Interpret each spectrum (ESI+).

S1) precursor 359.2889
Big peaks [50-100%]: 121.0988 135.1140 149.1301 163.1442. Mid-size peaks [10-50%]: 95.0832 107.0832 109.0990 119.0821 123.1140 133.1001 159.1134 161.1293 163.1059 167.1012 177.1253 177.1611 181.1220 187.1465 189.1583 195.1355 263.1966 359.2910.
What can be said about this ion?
Ion formula probably C19H39N2O4+. Another ion of the same compound would help confirm this. It comes off at 9.8 min.

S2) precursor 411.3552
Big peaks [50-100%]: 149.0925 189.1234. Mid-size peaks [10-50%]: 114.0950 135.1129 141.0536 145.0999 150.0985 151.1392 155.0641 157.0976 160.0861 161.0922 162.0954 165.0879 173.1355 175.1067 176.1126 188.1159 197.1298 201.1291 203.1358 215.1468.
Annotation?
Ion formula probably C24H47N2O3+. This scan alone may not settle the call. It comes off at 9.1 min.

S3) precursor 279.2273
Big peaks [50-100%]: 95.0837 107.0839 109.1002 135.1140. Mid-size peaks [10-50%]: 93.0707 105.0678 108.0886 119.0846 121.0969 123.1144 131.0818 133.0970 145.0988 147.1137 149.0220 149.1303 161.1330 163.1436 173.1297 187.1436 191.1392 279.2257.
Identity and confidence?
No confident formula. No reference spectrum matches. It comes off at 9.3 min.

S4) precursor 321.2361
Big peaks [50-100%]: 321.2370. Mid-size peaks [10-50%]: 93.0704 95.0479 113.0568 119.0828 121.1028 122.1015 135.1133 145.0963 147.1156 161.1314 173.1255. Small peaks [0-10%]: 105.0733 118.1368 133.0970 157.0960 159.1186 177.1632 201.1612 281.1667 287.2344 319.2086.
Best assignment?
By mass alone: 145.0963 C6H13N2O2+, 93.0704 C7H9+. No confident formula. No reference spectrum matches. It comes off at 10.7 min.

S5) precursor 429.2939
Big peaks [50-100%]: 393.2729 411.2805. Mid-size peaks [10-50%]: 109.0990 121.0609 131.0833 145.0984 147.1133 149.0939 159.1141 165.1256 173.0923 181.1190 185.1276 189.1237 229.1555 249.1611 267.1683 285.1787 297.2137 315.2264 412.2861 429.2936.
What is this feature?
Mass differences fit H2O to 411.2805, 2 H2O to 393.2729. No confident formula. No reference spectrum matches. It comes off at 9.4 min.

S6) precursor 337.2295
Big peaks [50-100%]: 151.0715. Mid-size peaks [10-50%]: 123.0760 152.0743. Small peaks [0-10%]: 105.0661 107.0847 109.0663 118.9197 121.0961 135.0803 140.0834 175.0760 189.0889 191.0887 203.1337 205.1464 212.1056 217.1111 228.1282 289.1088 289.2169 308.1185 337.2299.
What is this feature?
By mass alone: 121.0961 C4H13N2O2+. No confident formula. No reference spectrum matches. It comes off at 8.6 min.

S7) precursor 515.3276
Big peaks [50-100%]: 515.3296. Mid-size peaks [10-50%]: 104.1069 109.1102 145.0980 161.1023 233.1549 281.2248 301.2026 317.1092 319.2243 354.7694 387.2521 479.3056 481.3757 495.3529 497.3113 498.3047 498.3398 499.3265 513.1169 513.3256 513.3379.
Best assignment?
Mass differences fit 2 H2O to 479.3056. By mass alone: 104.1069 C5H14NO+. Commonly read as 104.1069 (choline), though other structures fit. No confident formula. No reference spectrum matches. It comes off at 9.4 min.

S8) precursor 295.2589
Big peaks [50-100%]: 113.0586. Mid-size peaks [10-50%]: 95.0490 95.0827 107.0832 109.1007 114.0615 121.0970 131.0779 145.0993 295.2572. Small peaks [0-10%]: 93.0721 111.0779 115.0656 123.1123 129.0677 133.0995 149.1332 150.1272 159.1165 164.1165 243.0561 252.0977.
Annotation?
No confident formula. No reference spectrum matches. It comes off at 11.0 min.

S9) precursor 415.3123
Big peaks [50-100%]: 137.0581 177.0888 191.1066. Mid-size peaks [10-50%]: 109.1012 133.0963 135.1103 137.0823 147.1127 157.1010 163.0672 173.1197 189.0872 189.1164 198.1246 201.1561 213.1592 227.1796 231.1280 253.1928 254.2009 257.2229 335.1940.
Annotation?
By mass alone: 157.1010 C12H13+, 133.0963 C5H13N2O2+, 109.1012 C8H13+. No confident formula. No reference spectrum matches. It comes off at 9.5 min.

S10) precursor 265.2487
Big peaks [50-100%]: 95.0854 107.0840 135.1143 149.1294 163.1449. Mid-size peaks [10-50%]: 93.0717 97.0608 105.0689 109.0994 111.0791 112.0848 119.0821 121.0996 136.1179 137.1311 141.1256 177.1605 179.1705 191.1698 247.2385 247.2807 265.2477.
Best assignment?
Mass differences fit H2O to 247.2385. Ion formula probably C16H34NaO+. Another ion of the same compound would help confirm this. It comes off at 10.3 min.

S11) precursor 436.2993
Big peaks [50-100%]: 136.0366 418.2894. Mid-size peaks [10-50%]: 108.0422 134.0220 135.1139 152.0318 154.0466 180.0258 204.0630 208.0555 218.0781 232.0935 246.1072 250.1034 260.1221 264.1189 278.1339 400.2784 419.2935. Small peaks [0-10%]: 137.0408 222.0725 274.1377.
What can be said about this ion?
Mass differences fit H2O to 418.2894, 2 H2O to 400.2784. No confident formula. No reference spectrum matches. It comes off at 10.5 min.

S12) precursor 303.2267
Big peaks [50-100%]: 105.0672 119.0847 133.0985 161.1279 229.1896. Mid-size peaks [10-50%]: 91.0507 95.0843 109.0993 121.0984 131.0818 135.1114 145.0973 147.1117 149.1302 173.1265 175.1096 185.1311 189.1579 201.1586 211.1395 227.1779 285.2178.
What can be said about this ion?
By mass alone: 147.1117 C6H15N2O2+, 135.1114 C5H15N2O2+. No confident formula. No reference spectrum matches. It comes off at 9.3 min.

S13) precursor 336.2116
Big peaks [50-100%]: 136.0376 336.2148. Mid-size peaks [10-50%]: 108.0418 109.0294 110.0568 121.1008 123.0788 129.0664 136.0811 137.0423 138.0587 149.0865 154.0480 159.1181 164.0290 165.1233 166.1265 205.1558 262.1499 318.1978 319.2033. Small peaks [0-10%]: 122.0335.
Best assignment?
By mass alone: 121.1008 C9H13+. No confident formula. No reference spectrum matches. It comes off at 10.1 min.

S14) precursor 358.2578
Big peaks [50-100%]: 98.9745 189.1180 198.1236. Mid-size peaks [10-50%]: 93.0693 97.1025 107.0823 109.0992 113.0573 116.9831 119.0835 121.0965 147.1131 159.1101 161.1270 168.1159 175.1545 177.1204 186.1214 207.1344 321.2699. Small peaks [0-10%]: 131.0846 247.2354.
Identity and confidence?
Ion formula probably C19H36NO5+. This spectrum alone may not be enough to confirm it. Some main peaks are unassigned, so the spectrum may be mixed. It comes off at 10.9 min.

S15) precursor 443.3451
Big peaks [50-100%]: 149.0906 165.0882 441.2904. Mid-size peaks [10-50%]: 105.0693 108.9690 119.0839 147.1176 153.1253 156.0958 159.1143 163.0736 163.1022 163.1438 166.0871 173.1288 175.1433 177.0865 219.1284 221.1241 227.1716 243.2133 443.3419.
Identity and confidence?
By mass alone: 149.0906 C5H13N2O3+, 147.1176 C11H15+, 105.0693 C8H9+. No confident formula. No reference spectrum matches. It comes off at 9.5 min.

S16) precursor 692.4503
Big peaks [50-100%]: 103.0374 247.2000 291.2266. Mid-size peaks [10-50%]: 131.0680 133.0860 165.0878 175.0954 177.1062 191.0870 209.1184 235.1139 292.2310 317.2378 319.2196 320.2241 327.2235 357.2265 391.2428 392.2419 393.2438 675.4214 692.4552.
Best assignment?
Mass differences fit NH3 to 675.4214. By mass alone: 103.0374 C4H7O3+. No confident formula. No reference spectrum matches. It comes off at 10.2 min.

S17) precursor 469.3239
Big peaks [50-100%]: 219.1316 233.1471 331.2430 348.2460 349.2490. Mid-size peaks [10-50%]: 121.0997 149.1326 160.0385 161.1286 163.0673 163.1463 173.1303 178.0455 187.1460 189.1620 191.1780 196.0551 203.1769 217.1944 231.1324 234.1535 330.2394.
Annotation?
By mass alone: 149.1326 C11H17+. No confident formula. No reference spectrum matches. It comes off at 8.9 min.

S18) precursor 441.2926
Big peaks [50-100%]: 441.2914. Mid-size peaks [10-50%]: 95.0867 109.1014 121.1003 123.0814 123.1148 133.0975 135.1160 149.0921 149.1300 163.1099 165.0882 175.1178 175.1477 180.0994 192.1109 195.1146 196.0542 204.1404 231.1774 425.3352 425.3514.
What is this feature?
By mass alone: 123.0814 C8H11O+, 109.1014 C8H13+. No confident formula. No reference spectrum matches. It comes off at 9.6 min.

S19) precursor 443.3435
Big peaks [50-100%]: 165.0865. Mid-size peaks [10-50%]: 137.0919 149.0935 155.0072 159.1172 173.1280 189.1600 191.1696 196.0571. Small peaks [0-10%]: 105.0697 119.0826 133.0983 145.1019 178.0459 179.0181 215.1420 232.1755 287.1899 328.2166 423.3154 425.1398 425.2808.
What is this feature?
By mass alone: 159.1172 C12H15+, 145.1019 C11H13+, 105.0697 C8H9+. No confident formula. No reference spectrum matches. It comes off at 8.9 min.

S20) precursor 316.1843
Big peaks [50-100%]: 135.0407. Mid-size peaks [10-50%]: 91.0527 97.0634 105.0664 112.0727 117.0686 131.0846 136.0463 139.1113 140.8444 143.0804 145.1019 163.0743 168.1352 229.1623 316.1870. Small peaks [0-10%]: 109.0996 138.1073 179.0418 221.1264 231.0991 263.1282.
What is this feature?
By mass alone: 145.1019 C11H13+. No confident formula. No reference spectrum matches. It comes off at 8.7 min.

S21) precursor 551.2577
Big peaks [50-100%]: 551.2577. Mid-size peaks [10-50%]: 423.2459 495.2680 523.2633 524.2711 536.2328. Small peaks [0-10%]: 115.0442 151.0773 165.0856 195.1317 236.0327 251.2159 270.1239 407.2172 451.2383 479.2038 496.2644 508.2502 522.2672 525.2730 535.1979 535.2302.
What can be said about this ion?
Mass differences fit CO to 523.2633, HNCO to 508.2502. No confident formula. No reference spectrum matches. It comes off at 11.0 min.

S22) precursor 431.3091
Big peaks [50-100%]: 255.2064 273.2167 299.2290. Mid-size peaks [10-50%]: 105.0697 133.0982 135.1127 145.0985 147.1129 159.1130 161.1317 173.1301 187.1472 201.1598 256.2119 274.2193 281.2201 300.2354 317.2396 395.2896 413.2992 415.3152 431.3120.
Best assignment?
Mass differences fit H2O to 413.2992, 2 H2O to 395.2896. By mass alone: 105.0697 C8H9+. No confident formula. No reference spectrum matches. It comes off at 9.9 min.

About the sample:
Listed for the study as a whole: Homo sapiens, Rattus norvegicus
MS platform: maXis
Preparation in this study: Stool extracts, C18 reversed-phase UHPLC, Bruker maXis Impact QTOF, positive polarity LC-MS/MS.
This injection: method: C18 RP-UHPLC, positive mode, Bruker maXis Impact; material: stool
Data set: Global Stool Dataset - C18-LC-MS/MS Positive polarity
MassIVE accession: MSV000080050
